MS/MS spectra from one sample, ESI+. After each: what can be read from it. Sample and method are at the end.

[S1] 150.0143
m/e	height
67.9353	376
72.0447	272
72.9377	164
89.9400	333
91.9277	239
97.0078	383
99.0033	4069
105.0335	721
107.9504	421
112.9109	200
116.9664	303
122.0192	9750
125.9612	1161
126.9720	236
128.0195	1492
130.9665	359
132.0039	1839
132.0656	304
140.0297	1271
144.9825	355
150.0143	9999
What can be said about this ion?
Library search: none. No confident formula. Mass differences fit H2O to 132.0039, CO to 122.0192. Retention time: 2.7 min.

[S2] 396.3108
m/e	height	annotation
58.0656	452	C3H8N+
69.0343	383	C4H5O+
70.0654	2021	C4H8N+
72.0810	2524	C4H10N+
84.0446	530	C4H6NO+
84.0809	1961	C5H10N+
86.0965	4340	C5H12N+
91.0544	2256	C7H7+
110.0718	615
116.0708	511	C5H10NO2+
120.0809	1017	C8H10N+
129.1019	694
136.0756	1070	C8H10NO+
174.2136	414
182.0815	496	C9H12NO3+
243.7891	443
304.2470	959
396.3110	9999	C23H42NO4+ (precursor)
What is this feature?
Tentative composition C23H42NO4+. Another ion of the same compound would help confirm this. Retention time: 2.7 min.

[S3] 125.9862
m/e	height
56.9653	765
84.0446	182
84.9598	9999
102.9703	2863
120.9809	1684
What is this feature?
Probably not a sample metabolite as such: calcium adduct ion, CaC3H4NO2+. Retention time: 2.7 min.

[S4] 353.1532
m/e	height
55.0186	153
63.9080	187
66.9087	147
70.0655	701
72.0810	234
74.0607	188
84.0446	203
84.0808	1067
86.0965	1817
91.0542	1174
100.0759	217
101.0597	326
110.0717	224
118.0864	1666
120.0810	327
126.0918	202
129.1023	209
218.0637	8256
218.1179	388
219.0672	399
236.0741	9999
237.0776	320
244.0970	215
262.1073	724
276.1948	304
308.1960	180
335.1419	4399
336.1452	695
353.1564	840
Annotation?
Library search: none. Candidate ion formulas, none certain: C17H25N2O4S+ (score 0.85, explains 85%). Top candidate: [M+H]+ of C17H24N2O4S. Assuming C17H25N2O4S+: peaks explained: 335.1419 C17H23N2O3S+, 262.1073 C14H16NO4+, 236.0741 C12H14NO2S+, 218.0637 C12H12NOS+, 118.0864 C5H12NO2+, 91.0542 C7H7+, 86.0965 C5H12N+, 84.0808 C5H10N+, 70.0655 C4H8N+. Mass differences fit H2O to 335.1419. Retention time: 2.7 min.

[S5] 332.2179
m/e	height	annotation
60.0448	479	C2H6NO+
70.0654	1232	C4H8N+
72.0810	929	C4H10N+
84.0809	976	C5H10N+
86.0966	6694	C5H12N+
87.0555	423	C3H7N2O+
119.0858	256
120.0808	1014	C8H10N+
123.1670	233
128.1073	256
129.1024	218
132.1022	458	C6H14NO2+
136.0757	264
149.0600	441	C9H9O2+ (loss of C6H21N3O3)
173.1286	9999	C8H17N2O2+ (loss of C7H13NO3)
174.1321	270
201.1237	2668	C9H17N2O3+ (loss of C6H13NO2)
219.1348	352
240.8096	238
299.3630	283
What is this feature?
[M+H]+ of C15H29N3O5; a weak lead is Ser-Ile-Leu, CCC(C)C(NC(=O)C(N)CO)C(=O)NC(CC(C)C)C(=O)O or something close to it. Likely class: Carboxylic acids and derivatives. Retention time: 2.7 min.
Ranked candidates for C15H29N3O5 [M+H]+: Ser-Ile-Ile, CCC(C)C(NC(=O)C(NC(=O)C(N)CO)C(C)CC)C(=O)O: 0.16 | Ser-Ile-Leu, CCC(C)C(NC(=O)C(N)CO)C(=O)NC(CC(C)C)C(=O)O: 0.10 | Ser-Leu-Leu, CC(C)CC(NC(=O)C(CC(C)C)NC(=O)C(N)CO)C(=O)O: 0.04 | Ser-Leu-Ile, CCC(C)C(NC(=O)C(CC(C)C)NC(=O)C(N)CO)C(=O)O: 0.04 | not listed: 0.66

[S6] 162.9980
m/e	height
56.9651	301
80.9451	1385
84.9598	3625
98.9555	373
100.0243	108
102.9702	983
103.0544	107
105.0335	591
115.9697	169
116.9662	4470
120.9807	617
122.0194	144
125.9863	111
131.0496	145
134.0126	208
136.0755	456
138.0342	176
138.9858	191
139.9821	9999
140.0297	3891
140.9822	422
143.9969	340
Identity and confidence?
Likely inorganic or metal-containing ion. A better scan would help confirm this. Retention time: 2.7 min.

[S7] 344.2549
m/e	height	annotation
55.0548	138
69.0702	182
70.0653	208
72.0811	4414	C4H10N+
73.0844	126
84.0809	151
86.0965	9999	C5H12N+
87.0997	204
132.1021	267
185.1649	7704	C10H21N2O+ (loss of C7H13NO3)
186.1686	485
199.1811	137
213.1599	2517	C11H21N2O2+ (loss of C6H13NO2)
214.1631	141
245.1864	643	C12H25N2O3+ (loss of C5H9NO)
Identity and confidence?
[M+H]+ of C17H33N3O4; a weak lead is Val-Leu-Ile, CCC(C)C(NC(=O)C(CC(C)C)NC(=O)C(N)C(C)C)C(=O)O or something close to it. Likely class: Polypeptides. Retention time: 2.7 min.
Ranked candidates for C17H33N3O4 [M+H]+: Val-Ile-Ile, CCC(C)C(NC(=O)C(NC(=O)C(N)C(C)C)C(C)CC)C(=O)O: 0.06 | Val-Ile-Leu, CCC(C)C(NC(=O)C(N)C(C)C)C(=O)NC(CC(C)C)C(=O)O: 0.04 | Val-Leu-Ile, CCC(C)C(NC(=O)C(CC(C)C)NC(=O)C(N)C(C)C)C(=O)O: 0.03 | not listed: 0.87

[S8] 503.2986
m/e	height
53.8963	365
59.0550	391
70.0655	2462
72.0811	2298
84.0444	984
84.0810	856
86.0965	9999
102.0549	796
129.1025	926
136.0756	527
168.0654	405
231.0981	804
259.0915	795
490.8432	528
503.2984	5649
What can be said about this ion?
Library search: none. No confident formula. By mass alone: 136.0756 C8H10NO+, 129.1025 C6H13N2O+, 102.0549 C4H8NO2+, 86.0965 C5H12N+, 84.0810 C5H10N+, 84.0444 C4H6NO+, 72.0811 C4H10N+, 70.0655 C4H8N+. Commonly read as 86.0965 (leucine or isoleucine immonium), 70.0655 (proline immonium), though other structures fit. Retention time: 2.7 min.

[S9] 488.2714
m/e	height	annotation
69.0703	247
70.0654	876	C4H8N+
72.0808	1150	C4H10N+
84.0445	765	C4H6NO+
84.0810	366
86.0965	9999	C5H12N+
88.0392	223
100.0139	117
104.9330	135
120.0803	187
129.1019	218
132.1016	254
142.8366	142
143.1177	219
145.0607	767	C5H9N2O3+
157.1342	447	C8H17N2O+
173.0558	6127	C6H9N2O4+
186.1235	214
199.0715	1161	C8H11N2O4+
201.1245	170
216.0981	1028	C8H14N3O4+
244.0926	7607	C9H14N3O5+
245.0982	171
245.1856	1905	C12H25N2O3+
329.1807	743	C14H25N4O5+ (loss of C7H13NO3)
357.1771	1005	C15H25N4O6+ (loss of C6H13NO2)
398.4520	170
Which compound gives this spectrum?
Tentative composition C21H38N5O8+. Retention time: 2.7 min.

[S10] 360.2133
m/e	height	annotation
70.0656	2149	C4H8N+
72.0810	707	C4H10N+
84.0809	1080	C5H10N+
86.0965	9999	C5H12N+
88.0395	412	C3H6NO2+
120.0810	402	C8H10N+
132.1022	1113	C6H14NO2+
155.1183	482	C8H15N2O+
157.1333	463	C8H17N2O+
163.0754	402	C10H11O2+ (loss of C6H19N3O4)
166.0859	391
183.1129	623	C9H15N2O2+ (loss of C7H15NO4)
200.1393	1312	C9H18N3O2+ (loss of C7H12O4)
201.1237	3642	C9H17N2O3+ (loss of C7H13NO3)
229.1183	1507	C10H17N2O4+ (loss of C6H13NO2)
247.1303	443
307.3014	285
Identity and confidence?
[M+H]+ of C16H29N3O6; a weak lead is Leu-Asp-Ile, CCC(C)C(NC(=O)C(CC(=O)O)NC(=O)C(N)CC(C)C)C(=O)O or something close to it. Retention time: 2.7 min.
Ranked candidates for C16H29N3O6 [M+H]+: Ile-Asp-Ile, CCC(C)C(N)C(=O)NC(CC(=O)O)C(=O)NC(C(=O)O)C(C)CC: 0.13 | Leu-Asp-Ile, CCC(C)C(NC(=O)C(CC(=O)O)NC(=O)C(N)CC(C)C)C(=O)O: 0.08 | Ile-Asp-Leu, CCC(C)C(N)C(=O)NC(CC(=O)O)C(=O)NC(CC(C)C)C(=O)O: 0.06 | Leu-Asp-Leu, CC(C)CC(N)C(=O)NC(CC(=O)O)C(=O)NC(CC(C)C)C(=O)O: 0.06 | not listed: 0.67

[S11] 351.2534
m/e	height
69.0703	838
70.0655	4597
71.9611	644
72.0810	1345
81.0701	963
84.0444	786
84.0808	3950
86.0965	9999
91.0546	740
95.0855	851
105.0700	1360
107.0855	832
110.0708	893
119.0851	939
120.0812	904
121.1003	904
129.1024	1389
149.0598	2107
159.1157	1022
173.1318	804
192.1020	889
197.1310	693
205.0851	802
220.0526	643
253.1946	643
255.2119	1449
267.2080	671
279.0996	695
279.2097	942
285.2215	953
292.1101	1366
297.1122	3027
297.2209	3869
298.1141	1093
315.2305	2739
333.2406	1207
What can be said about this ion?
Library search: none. No confident formula. Mass differences fit 3 H2O to 297.2209. By mass alone: 173.1318 C13H17+, 129.1024 C6H13N2O+, 120.0812 C8H10N+, 119.0851 C9H11+, 110.0708 C5H8N3+, 107.0855 C8H11+, 105.0700 C8H9+, 95.0855 C7H11+, 91.0546 C7H7+, 86.0965 C5H12N+, 84.0808 C5H10N+, 84.0444 C4H6NO+, 81.0701 C6H9+, 72.0810 C4H10N+, 70.0655 C4H8N+, 69.0703 C5H9+. Commonly read as 86.0965 (leucine or isoleucine immonium), 84.0808 (lysine or pipecolate immonium), 70.0655 (proline immonium), though other structures fit. Retention time: 2.7 min.

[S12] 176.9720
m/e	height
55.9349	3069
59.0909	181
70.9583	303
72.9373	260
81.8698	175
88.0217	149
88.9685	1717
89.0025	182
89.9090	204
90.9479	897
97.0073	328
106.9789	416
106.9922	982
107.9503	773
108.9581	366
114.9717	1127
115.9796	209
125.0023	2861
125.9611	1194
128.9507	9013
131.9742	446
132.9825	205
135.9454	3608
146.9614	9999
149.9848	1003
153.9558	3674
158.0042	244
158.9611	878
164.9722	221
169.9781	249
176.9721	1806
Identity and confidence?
Likely inorganic or metal-containing ion. Retention time: 2.6 min.

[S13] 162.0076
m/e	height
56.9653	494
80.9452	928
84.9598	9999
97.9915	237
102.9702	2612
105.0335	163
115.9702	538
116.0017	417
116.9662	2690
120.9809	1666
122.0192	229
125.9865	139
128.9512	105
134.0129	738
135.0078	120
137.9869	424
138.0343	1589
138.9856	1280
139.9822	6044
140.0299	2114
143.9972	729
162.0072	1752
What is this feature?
Likely inorganic or metal-containing ion. Retention time: 2.7 min.

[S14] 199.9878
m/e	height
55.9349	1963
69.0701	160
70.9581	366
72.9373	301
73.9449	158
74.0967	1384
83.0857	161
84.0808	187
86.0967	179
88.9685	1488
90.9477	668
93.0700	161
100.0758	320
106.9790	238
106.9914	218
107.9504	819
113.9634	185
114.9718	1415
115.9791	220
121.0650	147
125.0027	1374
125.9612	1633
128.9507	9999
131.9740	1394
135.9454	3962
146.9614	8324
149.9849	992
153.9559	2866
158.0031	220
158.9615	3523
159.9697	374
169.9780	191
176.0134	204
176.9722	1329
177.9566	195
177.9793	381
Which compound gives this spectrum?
Likely inorganic or metal-containing ion. Retention time: 2.7 min.

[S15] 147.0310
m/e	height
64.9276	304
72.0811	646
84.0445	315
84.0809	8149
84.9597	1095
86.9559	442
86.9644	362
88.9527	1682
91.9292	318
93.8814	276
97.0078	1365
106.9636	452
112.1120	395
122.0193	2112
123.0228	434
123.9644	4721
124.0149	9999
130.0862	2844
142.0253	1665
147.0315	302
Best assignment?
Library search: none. No confident formula. Retention time: 2.7 min.

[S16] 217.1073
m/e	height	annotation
55.0546	617	C4H7+ (loss of C6H10O5)
72.0810	440
83.0493	1802	C5H7O+ (loss of C5H10O4)
83.0856	449	C6H11+ (loss of C4H6O5)
85.0650	201
87.9105	180
89.0237	197
89.0598	1137	C4H9O2+ (loss of C6H8O3)
101.0596	1494	C5H9O2+ (loss of C5H8O3)
111.0442	5268	C6H7O2+ (loss of C4H10O3)
126.0913	402
127.0752	221
128.9510	259
129.0547	2499	C6H9O3+ (loss of C4H8O2)
146.9615	432
155.0703	9999	C8H11O3+ (loss of C2H6O2)
156.0731	252
170.1177	326
173.0810	8339	C8H13O4+ (loss of C2H4O)
176.9719	2318
180.1383	956
194.9440	365
194.9825	887
199.0964	941	C10H15O4+ (loss of H2O)
217.1072	7343	C10H17O5+ (precursor)
What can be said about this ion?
[M+H]+ of C10H16O5; best candidate, uncertain: Lactone G (AA-DEG), O=C1CCCCC(=O)OCCOCCO1. Retention time: 2.6 min.
Ranked candidates for C10H16O5 [M+H]+: Lactone G (AA-DEG), O=C1CCCCC(=O)OCCOCCO1: 0.61 | not listed: 0.39

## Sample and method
Organism or sample type: Rattus norvegicus
Instrument: maXis
Method: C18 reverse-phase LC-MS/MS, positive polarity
Material: feces
Project: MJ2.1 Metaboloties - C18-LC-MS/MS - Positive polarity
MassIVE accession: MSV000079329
